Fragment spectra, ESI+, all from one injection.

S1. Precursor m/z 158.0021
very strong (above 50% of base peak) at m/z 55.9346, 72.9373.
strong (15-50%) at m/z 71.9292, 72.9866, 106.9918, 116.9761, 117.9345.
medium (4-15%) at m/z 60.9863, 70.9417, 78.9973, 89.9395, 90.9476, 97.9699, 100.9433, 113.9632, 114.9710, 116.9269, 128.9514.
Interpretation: Reads as inorganic or metal-containing ion. Retention time: 16.2 min.

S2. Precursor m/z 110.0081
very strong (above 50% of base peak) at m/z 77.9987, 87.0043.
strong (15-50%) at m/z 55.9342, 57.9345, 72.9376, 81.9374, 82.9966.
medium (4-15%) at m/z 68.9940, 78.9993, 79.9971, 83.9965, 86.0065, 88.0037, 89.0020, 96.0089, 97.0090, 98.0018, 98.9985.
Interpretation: Reads as inorganic or metal-containing ion. A better scan would help confirm this. Retention time: 16.2 min.

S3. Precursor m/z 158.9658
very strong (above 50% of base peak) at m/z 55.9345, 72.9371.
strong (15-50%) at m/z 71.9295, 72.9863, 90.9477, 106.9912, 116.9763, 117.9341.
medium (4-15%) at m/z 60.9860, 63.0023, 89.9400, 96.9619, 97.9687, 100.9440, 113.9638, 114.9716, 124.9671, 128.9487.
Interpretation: Reads as inorganic or metal-containing ion. Retention time: 16.8 min.

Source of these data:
Organism: Mus musculus
Instrument: impact II
Method: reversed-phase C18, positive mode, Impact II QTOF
Data set: Analysis of dietary 13C6 isotope tracing through untargeted metabolomics - Reversephasepositive part
